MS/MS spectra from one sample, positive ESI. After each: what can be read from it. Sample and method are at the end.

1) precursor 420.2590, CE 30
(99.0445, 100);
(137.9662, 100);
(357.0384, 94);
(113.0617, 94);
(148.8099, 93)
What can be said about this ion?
Tentative composition C20H38NO8+. This scan alone may not settle the call. Much of the strong signal is not assigned to this ion. RT = 2.5 min

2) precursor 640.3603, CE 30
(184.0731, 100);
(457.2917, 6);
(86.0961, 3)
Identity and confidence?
Tentative composition C31H56NNaO9P+. Another ion of the same compound would help confirm this. Confidence 0.82. RT = 2.5 min

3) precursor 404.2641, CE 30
(88.1118, 100) <C5H14N+>;
(97.0645, 44) <C6H9O+>;
(330.2220, 43);
(110.9236, 42);
(186.9446, 41);
(99.0437, 40) <C5H7O2+>;
(137.0949, 36) <C9H13O+>
Annotation?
Tentative composition C20H38NO7+. This scan alone may not settle the call. Confidence 0.88. RT = 2.5 min

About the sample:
Species: Caenorhabditis elegans
Instrument: Thermo Orbitrap ID-X Tribrid
Sample: medium: NGM plates with OP50, 51 mM NaCl; method: positive mode lipidomics, C18; material: whole worms (day 1 adults); time: day 1 adult; genotype: wild type; sample source: C.Elegans tissue
Dataset: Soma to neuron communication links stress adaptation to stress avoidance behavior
